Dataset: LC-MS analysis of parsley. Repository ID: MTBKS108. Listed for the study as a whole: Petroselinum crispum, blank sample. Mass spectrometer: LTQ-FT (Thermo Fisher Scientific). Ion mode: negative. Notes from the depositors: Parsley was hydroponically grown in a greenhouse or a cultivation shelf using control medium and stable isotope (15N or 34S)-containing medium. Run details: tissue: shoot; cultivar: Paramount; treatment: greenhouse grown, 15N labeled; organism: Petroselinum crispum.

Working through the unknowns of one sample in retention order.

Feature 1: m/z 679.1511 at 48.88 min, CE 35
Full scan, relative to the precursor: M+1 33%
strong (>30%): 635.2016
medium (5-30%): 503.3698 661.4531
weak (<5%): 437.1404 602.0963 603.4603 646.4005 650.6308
The ion is C30H31O18-. This scan alone may not settle the call. Much of the strong signal is not assigned to this ion.

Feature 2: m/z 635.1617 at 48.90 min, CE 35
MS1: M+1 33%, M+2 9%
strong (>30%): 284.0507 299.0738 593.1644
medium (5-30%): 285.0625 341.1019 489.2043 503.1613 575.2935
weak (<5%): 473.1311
Ion formula probably C29H31O16-. This scan alone may not settle the call.

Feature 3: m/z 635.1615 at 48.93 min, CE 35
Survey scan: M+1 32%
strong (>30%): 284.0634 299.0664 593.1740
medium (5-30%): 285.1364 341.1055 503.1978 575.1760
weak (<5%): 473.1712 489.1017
Ion formula probably C29H31O16-. This scan alone may not settle the call. Much of the strong signal is not assigned to this ion.

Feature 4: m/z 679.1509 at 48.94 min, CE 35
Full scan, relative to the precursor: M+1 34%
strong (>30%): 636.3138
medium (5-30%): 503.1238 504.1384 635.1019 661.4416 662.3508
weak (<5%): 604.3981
Ion formula probably C30H31O18-. Much of the strong signal is not assigned to this ion.

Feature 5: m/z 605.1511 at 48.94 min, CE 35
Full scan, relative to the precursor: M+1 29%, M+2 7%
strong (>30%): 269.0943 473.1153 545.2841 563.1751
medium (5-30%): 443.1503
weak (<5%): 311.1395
Ion formula probably C28H29O15-. This scan alone may not settle the call. Much of the strong signal is not assigned to this ion.

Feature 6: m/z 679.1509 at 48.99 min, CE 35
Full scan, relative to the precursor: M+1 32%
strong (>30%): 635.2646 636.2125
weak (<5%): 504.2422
The ion is C30H31O18-. This scan alone may not settle the call. Much of the strong signal is not assigned to this ion.

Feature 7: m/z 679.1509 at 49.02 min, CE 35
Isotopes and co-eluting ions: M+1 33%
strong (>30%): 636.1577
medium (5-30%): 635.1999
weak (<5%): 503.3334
The ion is C30H31O18-. This scan alone may not settle the call. Much of the strong signal is not assigned to this ion.

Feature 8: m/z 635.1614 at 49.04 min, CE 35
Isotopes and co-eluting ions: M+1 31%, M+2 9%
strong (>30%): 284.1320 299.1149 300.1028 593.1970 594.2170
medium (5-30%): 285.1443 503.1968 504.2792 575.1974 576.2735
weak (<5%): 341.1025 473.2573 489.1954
Ion formula probably C29H31O16-. This scan alone may not settle the call. Much of the strong signal is not assigned to this ion.

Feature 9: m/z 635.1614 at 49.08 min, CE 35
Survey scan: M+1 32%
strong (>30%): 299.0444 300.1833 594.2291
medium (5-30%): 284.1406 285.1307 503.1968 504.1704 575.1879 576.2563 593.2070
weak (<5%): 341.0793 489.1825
Ion formula probably C29H31O16-. This scan alone may not settle the call. Much of the strong signal is not assigned to this ion.

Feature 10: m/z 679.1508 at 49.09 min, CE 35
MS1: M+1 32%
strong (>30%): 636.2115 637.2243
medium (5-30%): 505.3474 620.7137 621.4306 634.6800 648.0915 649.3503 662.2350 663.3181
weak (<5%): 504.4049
Ion formula probably C30H31O18-. Much of the strong signal is not assigned to this ion.

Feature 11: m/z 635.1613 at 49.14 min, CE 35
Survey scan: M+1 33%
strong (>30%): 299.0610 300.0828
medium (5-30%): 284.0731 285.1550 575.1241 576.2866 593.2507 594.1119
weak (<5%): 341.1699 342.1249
Ion formula probably C29H31O16-. This scan alone may not settle the call.

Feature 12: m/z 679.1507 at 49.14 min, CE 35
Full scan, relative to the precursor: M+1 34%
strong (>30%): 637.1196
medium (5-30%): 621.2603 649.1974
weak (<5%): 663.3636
The ion is C30H31O18-. This scan alone may not settle the call. Much of the strong signal is not assigned to this ion.

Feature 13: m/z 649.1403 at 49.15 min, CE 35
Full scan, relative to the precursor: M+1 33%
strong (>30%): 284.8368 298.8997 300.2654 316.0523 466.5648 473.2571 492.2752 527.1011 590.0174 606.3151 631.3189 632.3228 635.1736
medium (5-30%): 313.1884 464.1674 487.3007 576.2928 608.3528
Ion formula probably C29H29O17-. Much of the strong signal is not assigned to this ion.

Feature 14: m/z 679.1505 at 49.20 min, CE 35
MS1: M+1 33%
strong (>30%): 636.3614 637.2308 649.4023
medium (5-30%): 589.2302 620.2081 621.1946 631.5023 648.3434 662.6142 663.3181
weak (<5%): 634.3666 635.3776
Ion formula probably C30H31O18-. Much of the strong signal is not assigned to this ion.

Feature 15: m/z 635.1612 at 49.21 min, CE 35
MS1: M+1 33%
strong (>30%): 299.1285 [C18H19O4-] 300.1555 301.1013 [C24H13-] 595.2228
medium (5-30%): 284.0793 285.0773 [C16H13O5-] 286.0881 325.0712 [C18H13O6-] 343.1356 [C23H19O3-] 475.3458 577.2831
weak (<5%): 433.1230 594.2120
Ion formula probably C29H31O16-.

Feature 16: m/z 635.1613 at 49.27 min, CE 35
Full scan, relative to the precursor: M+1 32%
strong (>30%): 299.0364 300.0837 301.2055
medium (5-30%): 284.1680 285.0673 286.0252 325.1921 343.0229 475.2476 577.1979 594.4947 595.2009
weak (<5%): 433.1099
Ion formula probably C29H31O16-. This scan alone may not settle the call. Much of the strong signal is not assigned to this ion.

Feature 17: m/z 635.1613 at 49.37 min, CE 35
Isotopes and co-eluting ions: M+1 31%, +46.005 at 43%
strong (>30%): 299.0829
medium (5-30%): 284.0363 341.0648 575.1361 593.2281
Ion formula probably C29H31O16-. This scan alone may not settle the call. Much of the strong signal is not assigned to this ion.

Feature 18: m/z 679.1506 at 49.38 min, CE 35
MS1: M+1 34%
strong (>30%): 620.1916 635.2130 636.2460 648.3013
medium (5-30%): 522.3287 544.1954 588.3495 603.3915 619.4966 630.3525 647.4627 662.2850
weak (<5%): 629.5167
Ion formula probably C30H31O18-. This scan alone may not settle the call. Much of the strong signal is not assigned to this ion.

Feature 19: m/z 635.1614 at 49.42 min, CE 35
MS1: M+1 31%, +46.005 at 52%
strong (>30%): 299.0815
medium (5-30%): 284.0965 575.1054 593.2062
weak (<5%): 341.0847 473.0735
Ion formula probably C29H31O16-. This scan alone may not settle the call. Much of the strong signal is not assigned to this ion.

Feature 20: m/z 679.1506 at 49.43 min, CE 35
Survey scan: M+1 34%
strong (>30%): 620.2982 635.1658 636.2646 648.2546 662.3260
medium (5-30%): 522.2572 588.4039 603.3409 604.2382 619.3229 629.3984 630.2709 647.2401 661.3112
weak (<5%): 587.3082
Ion formula probably C30H31O18-. This scan alone may not settle the call. Much of the strong signal is not assigned to this ion.

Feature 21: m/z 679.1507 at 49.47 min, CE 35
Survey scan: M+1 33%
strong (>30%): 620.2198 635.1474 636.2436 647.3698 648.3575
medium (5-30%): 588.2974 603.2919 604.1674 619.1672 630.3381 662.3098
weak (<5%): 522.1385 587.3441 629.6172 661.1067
Ion formula probably C30H31O18-. This scan alone may not settle the call. Much of the strong signal is not assigned to this ion.

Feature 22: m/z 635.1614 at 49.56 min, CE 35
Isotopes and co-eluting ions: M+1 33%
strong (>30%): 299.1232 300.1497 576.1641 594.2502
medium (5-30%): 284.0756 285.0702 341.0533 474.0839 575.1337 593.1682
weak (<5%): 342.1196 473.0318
Ion formula probably C29H31O16-. This scan alone may not settle the call. Much of the strong signal is not assigned to this ion.

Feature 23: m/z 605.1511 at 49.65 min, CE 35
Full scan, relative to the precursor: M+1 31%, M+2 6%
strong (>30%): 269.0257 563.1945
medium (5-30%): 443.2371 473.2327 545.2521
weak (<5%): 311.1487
The ion is C28H29O15-. This scan alone may not settle the call. Much of the strong signal is not assigned to this ion.

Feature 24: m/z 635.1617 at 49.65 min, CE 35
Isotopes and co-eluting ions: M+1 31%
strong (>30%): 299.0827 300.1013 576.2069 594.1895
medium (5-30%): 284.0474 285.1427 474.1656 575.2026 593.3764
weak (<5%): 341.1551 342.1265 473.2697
The ion is C29H31O16-. Much of the strong signal is not assigned to this ion.

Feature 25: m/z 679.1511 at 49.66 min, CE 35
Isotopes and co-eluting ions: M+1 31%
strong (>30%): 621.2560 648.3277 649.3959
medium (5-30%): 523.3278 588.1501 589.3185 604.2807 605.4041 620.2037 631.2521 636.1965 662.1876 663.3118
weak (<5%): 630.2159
Ion formula probably C30H31O18-. This scan alone may not settle the call. Much of the strong signal is not assigned to this ion.
